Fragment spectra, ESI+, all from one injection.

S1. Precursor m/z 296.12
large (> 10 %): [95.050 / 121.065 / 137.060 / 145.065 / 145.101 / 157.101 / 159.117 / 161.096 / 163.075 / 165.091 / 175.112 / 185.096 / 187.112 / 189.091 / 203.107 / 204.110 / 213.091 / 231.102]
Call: Fragments with one fitting formula: 157.101 C12H13+, 137.060 C8H9O2+, 95.050 C6H7O+. No formula scored well. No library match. RT 1.7 min.

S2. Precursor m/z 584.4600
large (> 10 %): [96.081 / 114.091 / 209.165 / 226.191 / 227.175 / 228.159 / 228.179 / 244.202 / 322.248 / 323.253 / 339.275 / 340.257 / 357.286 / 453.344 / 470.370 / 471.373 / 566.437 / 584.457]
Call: Fragments with one fitting formula: 114.091 C6H12NO+, 96.081 C6H10N+. No formula scored well. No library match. RT 1.6 min.

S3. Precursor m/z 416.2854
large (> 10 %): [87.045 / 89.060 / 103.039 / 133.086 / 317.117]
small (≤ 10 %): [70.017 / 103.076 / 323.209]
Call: Fragments with one fitting formula: 133.086 C6H13O3+, 103.039 C4H7O3+, 89.060 C4H9O2+. Possible markers: 133.086 (polyethylene glycol unit), 89.060 (polyethylene glycol unit). No formula scored well. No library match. RT 1.6 min.

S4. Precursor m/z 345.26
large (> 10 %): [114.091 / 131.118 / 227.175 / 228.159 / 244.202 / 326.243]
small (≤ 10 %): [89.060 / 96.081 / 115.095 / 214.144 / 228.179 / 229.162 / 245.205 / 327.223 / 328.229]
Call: Fragments with one fitting formula: 131.118 C6H15N2O+, 114.091 C6H12NO+, 96.081 C6H10N+. No formula scored well. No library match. RT 1.4 min.

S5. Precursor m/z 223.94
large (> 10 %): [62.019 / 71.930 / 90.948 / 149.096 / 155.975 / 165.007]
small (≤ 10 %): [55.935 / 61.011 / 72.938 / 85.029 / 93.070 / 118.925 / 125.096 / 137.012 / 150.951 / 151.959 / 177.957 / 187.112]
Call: Likely inorganic or metal-containing ion. This scan alone may not settle the call. Confidence 0.78. RT 1.6 min.

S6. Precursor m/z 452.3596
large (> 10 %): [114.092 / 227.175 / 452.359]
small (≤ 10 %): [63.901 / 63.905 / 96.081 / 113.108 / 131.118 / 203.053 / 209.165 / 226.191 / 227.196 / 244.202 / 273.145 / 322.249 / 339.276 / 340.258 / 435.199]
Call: Fragments with one fitting formula: 131.118 C6H15N2O+, 114.092 C6H12NO+, 113.108 C6H13N2+, 96.081 C6H10N+. No formula scored well. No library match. RT 1.7 min.

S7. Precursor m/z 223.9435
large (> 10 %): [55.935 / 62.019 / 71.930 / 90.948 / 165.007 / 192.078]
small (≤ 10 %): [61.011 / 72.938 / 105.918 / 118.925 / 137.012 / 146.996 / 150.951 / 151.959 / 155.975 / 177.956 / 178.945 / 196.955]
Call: Likely inorganic or metal-containing ion. Confidence 0.80. RT 1.4 min.

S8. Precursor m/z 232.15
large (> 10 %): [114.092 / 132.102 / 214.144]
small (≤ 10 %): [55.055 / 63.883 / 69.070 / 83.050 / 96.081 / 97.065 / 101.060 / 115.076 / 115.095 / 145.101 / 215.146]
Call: No formula scored well. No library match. RT 1.4 min.

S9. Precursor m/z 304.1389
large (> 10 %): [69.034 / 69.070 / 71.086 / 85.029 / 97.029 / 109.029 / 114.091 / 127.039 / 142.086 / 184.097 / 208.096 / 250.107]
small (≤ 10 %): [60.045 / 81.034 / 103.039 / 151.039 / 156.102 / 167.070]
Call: Fragments with one fitting formula: 156.102 C8H14NO2+, 142.086 C7H12NO2+, 127.039 C6H7O3+, 114.091 C6H12NO+, 109.029 C6H5O2+, 103.039 C4H7O3+, 97.029 C5H5O2+, 85.029 C4H5O2+, 81.034 C5H5O+, 71.086 C5H11+. No formula scored well. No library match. RT 1.4 min.

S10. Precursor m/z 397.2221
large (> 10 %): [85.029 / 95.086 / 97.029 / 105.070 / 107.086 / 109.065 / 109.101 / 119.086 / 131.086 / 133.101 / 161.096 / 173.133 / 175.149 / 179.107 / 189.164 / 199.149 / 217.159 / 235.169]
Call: Fragments with one fitting formula: 173.133 C13H17+, 161.096 C11H13O+, 133.101 C10H13+, 131.086 C10H11+, 119.086 C9H11+, 109.101 C8H13+, 109.065 C7H9O+, 107.086 C8H11+, 105.070 C8H9+, 97.029 C5H5O2+, 95.086 C7H11+, 85.029 C4H5O2+. No formula scored well. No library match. RT 1.6 min.

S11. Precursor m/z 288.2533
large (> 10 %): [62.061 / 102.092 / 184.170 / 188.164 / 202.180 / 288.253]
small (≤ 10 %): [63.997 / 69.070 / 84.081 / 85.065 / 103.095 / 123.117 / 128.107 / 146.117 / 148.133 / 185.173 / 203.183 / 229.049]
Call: Fragments with one fitting formula: 148.133 C7H18NO2+, 128.107 C7H14NO+, 102.092 C5H12NO+, 85.065 C5H9O+, 84.081 C5H10N+. Possible markers: 84.081 (lysine or pipecolate immonium). No formula scored well. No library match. RT 1.5 min.

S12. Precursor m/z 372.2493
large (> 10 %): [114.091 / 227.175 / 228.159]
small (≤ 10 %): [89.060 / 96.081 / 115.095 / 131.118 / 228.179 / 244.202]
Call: Fragments with one fitting formula: 131.118 C6H15N2O+, 114.091 C6H12NO+, 89.060 C4H9O2+. No formula scored well. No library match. RT 1.6 min.

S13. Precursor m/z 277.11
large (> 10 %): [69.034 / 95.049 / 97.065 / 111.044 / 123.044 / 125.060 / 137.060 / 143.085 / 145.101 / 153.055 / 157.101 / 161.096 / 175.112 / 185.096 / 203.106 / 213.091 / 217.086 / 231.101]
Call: Fragments with one fitting formula: 157.101 C12H13+, 145.101 C11H13+, 143.085 C11H11+, 125.060 C7H9O2+, 111.044 C6H7O2+, 97.065 C6H9O+, 95.049 C6H7O+. No formula scored well. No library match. RT 1.8 min.

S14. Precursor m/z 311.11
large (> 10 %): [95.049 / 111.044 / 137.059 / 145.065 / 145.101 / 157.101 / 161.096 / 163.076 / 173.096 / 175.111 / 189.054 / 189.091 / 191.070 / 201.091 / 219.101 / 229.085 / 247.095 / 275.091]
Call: Fragments with one fitting formula: 161.096 C11H13O+, 157.101 C12H13+, 145.101 C11H13+, 111.044 C6H7O2+, 95.049 C6H7O+. No formula scored well. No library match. RT 1.5 min.

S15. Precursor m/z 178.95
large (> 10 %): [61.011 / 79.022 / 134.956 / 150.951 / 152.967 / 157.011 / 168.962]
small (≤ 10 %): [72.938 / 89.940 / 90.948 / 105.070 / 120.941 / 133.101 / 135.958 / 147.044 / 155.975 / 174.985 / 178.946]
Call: Likely inorganic or metal-containing ion. Confidence 0.80. RT 1.5 min.

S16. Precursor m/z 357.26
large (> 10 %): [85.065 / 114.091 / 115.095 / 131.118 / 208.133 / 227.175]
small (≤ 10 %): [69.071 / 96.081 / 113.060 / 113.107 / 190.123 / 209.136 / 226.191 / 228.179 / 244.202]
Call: Fragments with one fitting formula: 131.118 C6H15N2O+, 114.091 C6H12NO+, 113.060 C6H9O2+, 96.081 C6H10N+, 85.065 C5H9O+. No formula scored well. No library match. RT 1.6 min.

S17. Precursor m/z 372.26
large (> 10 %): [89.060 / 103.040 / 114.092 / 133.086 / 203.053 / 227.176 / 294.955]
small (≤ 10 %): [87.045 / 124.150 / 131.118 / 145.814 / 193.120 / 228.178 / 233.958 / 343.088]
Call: Fragments with one fitting formula: 133.086 C6H13O3+, 114.092 C6H12NO+, 89.060 C4H9O2+. Possible markers: 133.086 (polyethylene glycol unit), 89.060 (polyethylene glycol unit). No formula scored well. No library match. RT 1.4 min.

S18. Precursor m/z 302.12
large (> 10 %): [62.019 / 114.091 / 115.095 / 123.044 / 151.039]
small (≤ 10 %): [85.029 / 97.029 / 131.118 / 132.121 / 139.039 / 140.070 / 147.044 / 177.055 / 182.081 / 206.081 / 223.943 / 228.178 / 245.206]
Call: Fragments with one fitting formula: 123.044 C7H7O2+, 114.091 C6H12NO+, 85.029 C4H5O2+. No formula scored well. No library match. RT 1.5 min.

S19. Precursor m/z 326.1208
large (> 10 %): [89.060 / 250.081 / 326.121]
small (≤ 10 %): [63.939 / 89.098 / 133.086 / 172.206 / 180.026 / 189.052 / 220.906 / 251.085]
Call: Fragments with one fitting formula: 133.086 C6H13O3+, 89.060 C4H9O2+. Possible markers: 89.060 (polyethylene glycol unit). No formula scored well. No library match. RT 1.4 min.

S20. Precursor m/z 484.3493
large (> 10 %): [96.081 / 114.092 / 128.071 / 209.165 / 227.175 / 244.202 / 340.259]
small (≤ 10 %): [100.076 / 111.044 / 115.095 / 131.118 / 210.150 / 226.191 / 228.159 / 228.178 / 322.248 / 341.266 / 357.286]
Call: Fragments with one fitting formula: 131.118 C6H15N2O+, 128.071 C6H10NO2+, 114.092 C6H12NO+, 96.081 C6H10N+. No formula scored well. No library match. RT 1.6 min.

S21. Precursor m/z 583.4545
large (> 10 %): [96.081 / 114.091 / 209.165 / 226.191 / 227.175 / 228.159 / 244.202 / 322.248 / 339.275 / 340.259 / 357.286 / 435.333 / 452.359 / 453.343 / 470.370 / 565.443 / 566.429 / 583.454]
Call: Fragments with one fitting formula: 114.091 C6H12NO+, 96.081 C6H10N+. No formula scored well. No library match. RT 1.6 min.

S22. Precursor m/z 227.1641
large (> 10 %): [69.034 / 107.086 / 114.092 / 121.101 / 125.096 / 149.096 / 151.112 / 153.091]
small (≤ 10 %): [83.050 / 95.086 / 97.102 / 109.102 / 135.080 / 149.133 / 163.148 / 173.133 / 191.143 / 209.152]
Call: Fragments with one fitting formula: 151.112 C10H15O+, 149.133 C11H17+, 125.096 C8H13O+, 109.102 C8H13+, 107.086 C8H11+, 95.086 C7H11+. No formula scored well. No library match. RT 1.7 min.

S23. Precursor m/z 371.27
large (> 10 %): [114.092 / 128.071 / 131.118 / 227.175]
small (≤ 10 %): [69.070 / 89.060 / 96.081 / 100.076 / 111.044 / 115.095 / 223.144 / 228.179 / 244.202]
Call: Fragments with one fitting formula: 131.118 C6H15N2O+, 128.071 C6H10NO2+, 114.092 C6H12NO+, 96.081 C6H10N+. No formula scored well. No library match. RT 1.3 min.

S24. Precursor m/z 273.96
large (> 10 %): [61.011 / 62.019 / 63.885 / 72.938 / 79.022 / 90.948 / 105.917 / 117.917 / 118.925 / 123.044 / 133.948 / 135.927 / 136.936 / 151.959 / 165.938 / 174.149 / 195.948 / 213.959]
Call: Likely inorganic or metal-containing ion. Confidence 0.80. RT 1.3 min.

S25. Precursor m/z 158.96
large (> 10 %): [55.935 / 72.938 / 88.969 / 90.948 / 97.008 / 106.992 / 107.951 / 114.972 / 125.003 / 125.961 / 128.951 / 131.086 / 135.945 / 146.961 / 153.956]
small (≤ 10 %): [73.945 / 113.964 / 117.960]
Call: Likely inorganic or metal-containing ion. Confidence 0.80. RT 1.7 min.

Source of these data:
Organism or sample type: Euphorbiaceae
Acquired on: Q-Exactive Plus
Study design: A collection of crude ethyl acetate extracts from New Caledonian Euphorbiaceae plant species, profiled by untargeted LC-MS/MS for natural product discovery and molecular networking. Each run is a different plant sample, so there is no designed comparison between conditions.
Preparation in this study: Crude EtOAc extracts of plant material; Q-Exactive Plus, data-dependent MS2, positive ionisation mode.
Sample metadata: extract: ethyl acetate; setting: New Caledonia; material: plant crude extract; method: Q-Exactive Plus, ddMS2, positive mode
Project: New Caledonian Euphorbiaceae part1
Repository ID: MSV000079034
